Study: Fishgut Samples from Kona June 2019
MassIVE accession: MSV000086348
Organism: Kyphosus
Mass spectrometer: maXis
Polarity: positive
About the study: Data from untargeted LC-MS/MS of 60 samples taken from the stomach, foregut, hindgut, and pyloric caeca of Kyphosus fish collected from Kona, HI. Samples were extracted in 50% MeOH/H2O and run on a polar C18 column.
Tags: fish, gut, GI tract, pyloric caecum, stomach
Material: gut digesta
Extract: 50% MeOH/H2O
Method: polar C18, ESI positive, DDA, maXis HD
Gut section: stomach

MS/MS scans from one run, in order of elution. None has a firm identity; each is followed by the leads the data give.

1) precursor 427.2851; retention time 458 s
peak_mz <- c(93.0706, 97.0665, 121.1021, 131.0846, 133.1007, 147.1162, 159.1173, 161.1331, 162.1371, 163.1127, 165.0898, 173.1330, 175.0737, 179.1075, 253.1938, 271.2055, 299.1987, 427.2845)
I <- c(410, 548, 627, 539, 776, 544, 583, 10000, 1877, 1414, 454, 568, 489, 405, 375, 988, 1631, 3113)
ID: By mass alone: 173.1330 C13H17+, 163.1127 C11H15O+, 161.1331 C12H17+, 159.1173 C12H15+, 133.1007 C10H13+, 121.1021 C9H13+. Formula: undetermined. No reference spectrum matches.

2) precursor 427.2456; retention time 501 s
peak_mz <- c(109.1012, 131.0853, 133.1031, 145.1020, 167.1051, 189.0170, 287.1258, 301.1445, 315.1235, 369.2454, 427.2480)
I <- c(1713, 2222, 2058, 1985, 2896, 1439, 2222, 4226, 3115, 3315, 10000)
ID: Tentative composition C24H36NaO5+. Estimated probability 0.74.
Candidates for C24H36O5 [M+Na]+, with the chance of each: CCOCC1=CC(OC(C)=O)C(C(C)=CC=CC(C)C=CCC(C)C)C(O)C1=O: 0.11; not listed: 0.89
Annotated peaks: 109.1012: C8H13+; 131.0853: C10H11+; 145.1020: C11H13+; 167.1051: C8H16NaO2+; 189.0170: C8H6NaO4+; 287.1258: C15H20NaO4+; 301.1445: C18H21O4+; 427.2480: C24H36NaO5+ (precursor)

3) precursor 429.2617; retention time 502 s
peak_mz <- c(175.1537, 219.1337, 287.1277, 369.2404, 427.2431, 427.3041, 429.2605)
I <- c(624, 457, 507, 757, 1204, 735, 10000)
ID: Tentative composition C24H38NaO5+.

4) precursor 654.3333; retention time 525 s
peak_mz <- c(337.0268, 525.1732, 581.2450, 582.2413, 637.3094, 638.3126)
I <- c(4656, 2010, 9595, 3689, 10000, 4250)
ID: Tentative composition C33H54NO8P2+. The call may need more than this one scan. Estimated probability 0.64.
Annotated peaks: 337.0268: C18H10O5P+; 581.2450: C29H43O8P2+; 582.2413: C28H42NO8P2+; 637.3094: C33H51O8P2+

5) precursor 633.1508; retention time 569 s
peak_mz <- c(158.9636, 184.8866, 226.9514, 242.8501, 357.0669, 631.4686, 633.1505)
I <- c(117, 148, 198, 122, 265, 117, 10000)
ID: Likely siloxane background ion. This scan alone may not settle the call. Estimated probability 0.93.

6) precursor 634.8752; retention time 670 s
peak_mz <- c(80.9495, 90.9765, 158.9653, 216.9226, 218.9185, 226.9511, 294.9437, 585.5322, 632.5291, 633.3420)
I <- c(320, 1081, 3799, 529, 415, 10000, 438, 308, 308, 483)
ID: Likely inorganic or metal-containing ion. Estimated probability 0.80.

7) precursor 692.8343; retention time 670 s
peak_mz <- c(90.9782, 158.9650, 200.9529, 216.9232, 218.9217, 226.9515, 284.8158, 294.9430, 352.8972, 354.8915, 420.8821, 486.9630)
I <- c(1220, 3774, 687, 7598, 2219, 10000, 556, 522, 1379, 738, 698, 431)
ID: Likely inorganic or metal-containing ion. Estimated probability 0.80.

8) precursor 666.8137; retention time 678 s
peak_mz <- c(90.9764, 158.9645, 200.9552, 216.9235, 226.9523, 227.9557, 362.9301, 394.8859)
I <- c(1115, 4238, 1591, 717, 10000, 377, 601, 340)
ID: Likely inorganic or metal-containing ion. Estimated probability 0.80.

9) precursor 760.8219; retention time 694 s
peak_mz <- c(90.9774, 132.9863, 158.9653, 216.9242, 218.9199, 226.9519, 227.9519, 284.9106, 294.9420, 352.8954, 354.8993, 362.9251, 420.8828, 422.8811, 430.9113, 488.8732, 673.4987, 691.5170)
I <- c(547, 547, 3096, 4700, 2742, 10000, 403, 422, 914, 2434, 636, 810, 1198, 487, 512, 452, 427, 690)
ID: Reads as salt cluster ion (C10H10O20ClNa12+). Estimated probability 0.61.

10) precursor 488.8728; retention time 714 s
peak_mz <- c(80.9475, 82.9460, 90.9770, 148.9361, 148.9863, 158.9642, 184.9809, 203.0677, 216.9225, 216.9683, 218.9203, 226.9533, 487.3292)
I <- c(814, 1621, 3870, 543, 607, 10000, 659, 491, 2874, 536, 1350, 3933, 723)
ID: Likely inorganic or metal-containing ion. Estimated probability 0.80.

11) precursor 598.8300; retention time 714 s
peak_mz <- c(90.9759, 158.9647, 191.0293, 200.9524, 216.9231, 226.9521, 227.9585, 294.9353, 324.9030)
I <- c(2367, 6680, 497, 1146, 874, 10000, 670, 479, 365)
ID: Likely inorganic or metal-containing ion. Estimated probability 0.80.

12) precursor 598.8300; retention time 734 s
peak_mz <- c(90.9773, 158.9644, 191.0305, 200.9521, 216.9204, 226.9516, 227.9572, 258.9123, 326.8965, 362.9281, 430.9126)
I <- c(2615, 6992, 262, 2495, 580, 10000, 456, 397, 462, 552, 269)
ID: Likely inorganic or metal-containing ion. Estimated probability 0.80.

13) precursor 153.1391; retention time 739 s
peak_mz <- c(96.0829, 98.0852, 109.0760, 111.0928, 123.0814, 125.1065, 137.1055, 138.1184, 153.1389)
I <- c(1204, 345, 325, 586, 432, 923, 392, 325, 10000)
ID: Ion formula C9H17N2+; adduct and structure open. This scan alone may not settle the call.

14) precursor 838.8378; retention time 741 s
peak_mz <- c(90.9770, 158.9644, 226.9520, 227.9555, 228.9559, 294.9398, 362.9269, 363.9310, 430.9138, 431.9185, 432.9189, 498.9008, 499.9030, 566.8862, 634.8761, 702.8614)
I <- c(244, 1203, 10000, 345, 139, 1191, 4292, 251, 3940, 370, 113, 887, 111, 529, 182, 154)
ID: Reads as salt cluster ion (C12H8O20F6Na11+). Estimated probability 0.89.

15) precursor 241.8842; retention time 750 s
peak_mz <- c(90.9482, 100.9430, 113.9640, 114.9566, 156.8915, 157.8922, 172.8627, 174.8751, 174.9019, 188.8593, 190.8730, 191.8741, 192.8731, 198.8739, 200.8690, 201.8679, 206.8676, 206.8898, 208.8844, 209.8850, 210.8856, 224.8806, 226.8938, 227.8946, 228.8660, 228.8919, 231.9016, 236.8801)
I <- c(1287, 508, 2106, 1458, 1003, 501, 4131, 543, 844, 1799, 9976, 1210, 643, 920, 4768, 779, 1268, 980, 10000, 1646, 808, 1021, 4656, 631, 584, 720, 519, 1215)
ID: Likely inorganic or metal-containing ion. Estimated probability 0.80.
